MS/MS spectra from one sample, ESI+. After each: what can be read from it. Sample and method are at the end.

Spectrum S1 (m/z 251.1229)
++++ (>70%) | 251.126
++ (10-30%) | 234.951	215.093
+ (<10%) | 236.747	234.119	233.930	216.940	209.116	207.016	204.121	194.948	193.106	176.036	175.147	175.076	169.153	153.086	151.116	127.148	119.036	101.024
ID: Ion formula probably C12H20NaO4+. A better scan would help confirm this. tR 2.3 min.

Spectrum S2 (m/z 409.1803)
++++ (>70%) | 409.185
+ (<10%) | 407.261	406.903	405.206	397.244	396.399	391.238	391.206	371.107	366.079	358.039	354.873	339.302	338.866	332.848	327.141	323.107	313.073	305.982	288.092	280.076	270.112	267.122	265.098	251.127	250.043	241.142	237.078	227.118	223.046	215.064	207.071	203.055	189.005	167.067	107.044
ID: Ion formula probably C19H30NaO8+. This ion alone may not settle the call. tR 2.4 min.

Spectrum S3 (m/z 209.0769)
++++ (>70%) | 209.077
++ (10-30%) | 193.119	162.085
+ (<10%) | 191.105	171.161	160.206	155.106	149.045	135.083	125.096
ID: Ion formula probably C9H14NaO4+. A better scan would help confirm this. tR 2.4 min.

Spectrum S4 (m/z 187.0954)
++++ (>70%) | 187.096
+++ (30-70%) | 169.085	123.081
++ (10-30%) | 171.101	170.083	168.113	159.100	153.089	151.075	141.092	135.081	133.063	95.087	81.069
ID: C9H15O4+; most likely C9H14O4 as [M+H]+. No structure assigned. A better scan would help confirm this. tR 2.4 min.
Peaks: m/z 81.069 C6H9+ loss of C3H6O4; m/z 95.087 C7H11+ loss of C2H4O4; m/z 123.081 C8H11O+ loss of CH2O2 + H2O; m/z 133.063 C9H9O+ loss of 3 H2O; m/z 141.092 C8H13O2+ loss of CH2O2; m/z 151.075 C9H11O2+ loss of 2 H2O; m/z 169.085 C9H13O3+ loss of H2O; m/z 187.096 C9H15O4+ precursor

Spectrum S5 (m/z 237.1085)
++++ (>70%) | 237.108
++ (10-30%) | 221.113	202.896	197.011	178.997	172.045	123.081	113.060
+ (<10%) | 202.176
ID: Ion formula probably C11H18NaO4+. This ion alone may not settle the call. tR 2.5 min.

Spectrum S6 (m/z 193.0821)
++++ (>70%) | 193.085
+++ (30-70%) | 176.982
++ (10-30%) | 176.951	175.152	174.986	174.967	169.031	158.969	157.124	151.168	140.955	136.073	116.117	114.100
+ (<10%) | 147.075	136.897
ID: Ion formula probably C9H14NaO3+. A better scan would help confirm this. Much of the strong signal is not assigned to this ion. tR 2.5 min.

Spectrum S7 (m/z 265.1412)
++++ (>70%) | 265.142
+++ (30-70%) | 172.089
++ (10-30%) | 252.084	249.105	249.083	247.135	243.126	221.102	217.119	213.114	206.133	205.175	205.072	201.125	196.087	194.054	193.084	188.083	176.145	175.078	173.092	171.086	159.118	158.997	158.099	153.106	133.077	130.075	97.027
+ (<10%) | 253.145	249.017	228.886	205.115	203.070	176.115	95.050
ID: Composition C15H21O4+; not identified further. A better scan would help confirm this. Much of the strong signal is not assigned to this ion. tR 2.5 min.

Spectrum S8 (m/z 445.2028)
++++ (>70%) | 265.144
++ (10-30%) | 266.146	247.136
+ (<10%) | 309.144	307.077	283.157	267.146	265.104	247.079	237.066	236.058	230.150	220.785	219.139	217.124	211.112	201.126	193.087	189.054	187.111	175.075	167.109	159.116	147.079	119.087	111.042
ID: Tentatively dihydrophaseic acid 4-O-glucoside, CC(C=CC1(O)C2(C)COC1(C)CC(OC1OC(CO)C(O)C(O)C1O)C2)=CC(=O)O or a related isomer (C21H32O10, [M+H]+). Class: Prenol lipids. tR 2.6 min.
Possible structures for C21H32O10 [M+H]+ (probability): 0.66 dihydrophaseic acid 4-O-glucoside, CC(C=CC1(O)C2(C)COC1(C)CC(OC1OC(CO)C(O)C(O)C1O)C2)=CC(=O)O; 0.09 CC1C2(OC3OC(CO)C(O)C(O)C3O)CC34CC(=O)OC3(CC(O)C4C)C1(C)CO2; 0.25 not listed
Peaks: m/z 119.087 C9H11+; m/z 159.116 C12H15+; m/z 175.075 C11H11O2+; m/z 187.111 C13H15O+; m/z 189.054 C11H9O3+; m/z 193.087 C11H13O3+; m/z 201.126 C14H17O+; m/z 211.112 C15H15O+; m/z 217.124 C14H17O2+; m/z 219.139 C14H19O2+; m/z 247.079 C10H15O7+ loss of C11H18O3; m/z 247.136 C15H19O3+ loss of C6H14O7; m/z 265.144 C15H21O4+ loss of C6H12O6; m/z 283.157 C15H23O5+ loss of C6H10O5

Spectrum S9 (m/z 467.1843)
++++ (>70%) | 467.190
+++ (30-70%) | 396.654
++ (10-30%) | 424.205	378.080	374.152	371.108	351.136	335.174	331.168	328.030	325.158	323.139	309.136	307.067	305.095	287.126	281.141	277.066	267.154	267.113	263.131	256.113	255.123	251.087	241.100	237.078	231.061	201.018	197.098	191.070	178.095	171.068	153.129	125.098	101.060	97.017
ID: Ion formula probably C21H32NaO10+. This ion alone may not settle the call. tR 2.6 min.
Peaks: m/z 101.060 C5H9O2+; m/z 125.098 C8H13O+; m/z 153.129 C10H17O+; m/z 197.098 C14H13O+; m/z 231.061 C11H12NaO4+; m/z 237.078 C12H13O5+; m/z 263.131 C15H19O4+; m/z 267.154 C13H24NaO4+; m/z 277.066 C12H14NaO6+ loss of C9H18O4; m/z 281.141 C15H21O5+ loss of C6H11NaO5; m/z 287.126 C15H20NaO4+ loss of C6H12O6; m/z 309.136 C16H21O6+ loss of C5H11NaO4; m/z 335.174 C15H27O8+ loss of C6H5NaO2; m/z 467.190 C21H32NaO10+ precursor

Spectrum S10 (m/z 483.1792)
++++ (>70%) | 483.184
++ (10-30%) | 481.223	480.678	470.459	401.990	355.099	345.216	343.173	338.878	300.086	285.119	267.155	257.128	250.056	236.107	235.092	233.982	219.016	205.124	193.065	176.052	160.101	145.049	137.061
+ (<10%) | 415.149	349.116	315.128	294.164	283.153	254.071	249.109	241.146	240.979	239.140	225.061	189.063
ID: C21H32NaO11+; most likely C21H32O11 as [M+Na]+. No structure assigned. This ion alone may not settle the call. tR 2.6 min.
Peaks: m/z 137.061 C8H9O2+; m/z 193.065 C14H9O+; m/z 205.124 C13H17O2+; m/z 225.061 C7H13O8+; m/z 235.092 C11H16NaO4+; m/z 239.140 C15H20NaO+; m/z 240.979 C3H6NaO11+; m/z 241.146 C13H21O4+; m/z 249.109 C12H18NaO4+; m/z 267.155 C13H24NaO4+; m/z 285.119 C10H21O9+ loss of C11H11NaO2; m/z 315.128 C11H23O10+ loss of C10H9NaO; m/z 349.116 C14H21O10+ loss of C7H11NaO; m/z 483.184 C21H32NaO11+ precursor

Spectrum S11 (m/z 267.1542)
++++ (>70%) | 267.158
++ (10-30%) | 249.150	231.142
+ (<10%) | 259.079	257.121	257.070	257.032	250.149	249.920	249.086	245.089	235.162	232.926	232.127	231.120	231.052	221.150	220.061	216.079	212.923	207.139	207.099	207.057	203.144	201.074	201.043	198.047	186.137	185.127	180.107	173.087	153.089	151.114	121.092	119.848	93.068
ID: Ion formula probably C13H24NaO4+. A better scan would help confirm this. tR 2.6 min.

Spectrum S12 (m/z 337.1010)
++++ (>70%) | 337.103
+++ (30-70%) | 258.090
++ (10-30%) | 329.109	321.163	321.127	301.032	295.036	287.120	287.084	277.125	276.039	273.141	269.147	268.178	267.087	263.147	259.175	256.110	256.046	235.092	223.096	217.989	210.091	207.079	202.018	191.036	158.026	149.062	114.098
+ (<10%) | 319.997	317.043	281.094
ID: Ion formula probably C18H18NaO5+. This ion alone may not settle the call. Much of the strong signal is not assigned to this ion. tR 2.6 min.

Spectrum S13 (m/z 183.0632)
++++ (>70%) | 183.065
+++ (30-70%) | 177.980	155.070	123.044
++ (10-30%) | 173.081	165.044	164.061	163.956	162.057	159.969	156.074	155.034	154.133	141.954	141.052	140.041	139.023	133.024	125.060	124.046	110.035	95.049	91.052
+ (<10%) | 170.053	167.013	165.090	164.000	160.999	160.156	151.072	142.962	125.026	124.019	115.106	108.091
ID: Composition C9H11O4+; not identified further. A better scan would help confirm this. tR 2.6 min.

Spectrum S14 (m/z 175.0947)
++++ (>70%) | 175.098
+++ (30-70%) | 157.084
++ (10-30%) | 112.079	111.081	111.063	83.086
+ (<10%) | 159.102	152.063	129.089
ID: Tentatively Suberic acid, O=C(O)CCCCCCC(=O)O (C8H14O4, [M+H]+). A better scan would help confirm this. tR 2.7 min.
Possible structures for C8H14O4 [M+H]+ (probability): 0.54 Suberic acid, O=C(O)CCCCCCC(=O)O; 0.46 not listed
Peaks: m/z 83.086 C6H11+ loss of C2H4O4; m/z 111.081 C7H11O+ loss of CH2O2 + H2O; m/z 157.084 C8H13O3+ loss of H2O; m/z 175.098 C8H15O4+ precursor

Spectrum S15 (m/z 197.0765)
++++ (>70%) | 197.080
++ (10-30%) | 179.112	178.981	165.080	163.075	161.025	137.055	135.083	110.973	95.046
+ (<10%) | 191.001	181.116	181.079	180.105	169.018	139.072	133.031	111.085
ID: Ion formula probably C8H14NaO4+. This ion alone may not settle the call. tR 2.7 min.

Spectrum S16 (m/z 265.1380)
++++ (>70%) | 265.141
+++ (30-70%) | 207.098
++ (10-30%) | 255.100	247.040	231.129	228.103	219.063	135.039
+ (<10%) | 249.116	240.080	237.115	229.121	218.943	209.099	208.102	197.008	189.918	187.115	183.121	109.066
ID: Ion formula probably C13H22NaO4+. This ion alone may not settle the call. tR 2.7 min.

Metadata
Mass spectrometer: maXis
Run type: blank
Method: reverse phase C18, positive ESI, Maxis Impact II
Project: Lululemon clothes study
MassIVE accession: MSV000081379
